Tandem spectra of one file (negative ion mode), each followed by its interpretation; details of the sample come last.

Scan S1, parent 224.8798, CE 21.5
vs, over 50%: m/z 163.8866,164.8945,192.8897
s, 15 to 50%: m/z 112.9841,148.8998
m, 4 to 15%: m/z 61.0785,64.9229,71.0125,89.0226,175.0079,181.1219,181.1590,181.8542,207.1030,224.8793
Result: Likely inorganic or metal-containing ion. RT 1170 s.

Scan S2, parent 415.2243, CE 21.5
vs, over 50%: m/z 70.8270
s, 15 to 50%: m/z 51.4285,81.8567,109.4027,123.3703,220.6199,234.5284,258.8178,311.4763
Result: Tentative composition C23H31N2O5-. Another ion of the same compound would help confirm this. Some main peaks are unassigned, so the spectrum may be mixed. RT 1172 s.

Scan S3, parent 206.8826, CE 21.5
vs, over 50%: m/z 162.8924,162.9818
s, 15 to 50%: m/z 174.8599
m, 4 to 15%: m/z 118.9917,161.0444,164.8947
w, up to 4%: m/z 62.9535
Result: Likely inorganic or metal-containing ion. The spectrum may be mixed. RT 1170 s.

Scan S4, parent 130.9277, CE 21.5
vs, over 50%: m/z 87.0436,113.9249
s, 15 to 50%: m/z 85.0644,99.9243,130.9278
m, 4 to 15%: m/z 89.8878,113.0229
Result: Likely inorganic or metal-containing ion. The spectrum may be mixed. RT 1171 s.

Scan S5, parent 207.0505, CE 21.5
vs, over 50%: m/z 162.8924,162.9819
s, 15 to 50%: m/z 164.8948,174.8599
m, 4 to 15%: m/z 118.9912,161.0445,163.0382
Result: Likely inorganic or metal-containing ion. The spectrum may be mixed. RT 1173 s.

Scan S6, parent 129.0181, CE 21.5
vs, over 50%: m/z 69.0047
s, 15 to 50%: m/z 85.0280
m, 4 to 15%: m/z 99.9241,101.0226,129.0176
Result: Likely inorganic or metal-containing ion. This scan alone may not settle the call. The spectrum may be mixed. RT 1171 s.

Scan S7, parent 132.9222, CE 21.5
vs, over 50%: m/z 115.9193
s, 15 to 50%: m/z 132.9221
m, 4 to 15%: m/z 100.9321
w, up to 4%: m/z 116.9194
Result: Likely inorganic or metal-containing ion. This scan alone may not settle the call. RT 1169 s.

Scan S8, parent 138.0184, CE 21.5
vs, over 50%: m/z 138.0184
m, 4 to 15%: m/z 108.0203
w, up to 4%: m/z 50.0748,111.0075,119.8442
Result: Likely inorganic or metal-containing ion. This scan alone may not settle the call. RT 1173 s.

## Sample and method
Species: Solanum lycopersicum
MS platform: Thermo Q Exactive Plus Orbitrap
This injection: treatment: hypoxia (48 h waterlogging); strain: Moneymaker; material: roots; extract: isopropanol/chloroform/methanol lipid extraction; method: C30 reversed phase, negative mode; chromatography: Reversed phase; Thermo Accucore C30 (150 x 2.1mm,2.6um)
Dataset: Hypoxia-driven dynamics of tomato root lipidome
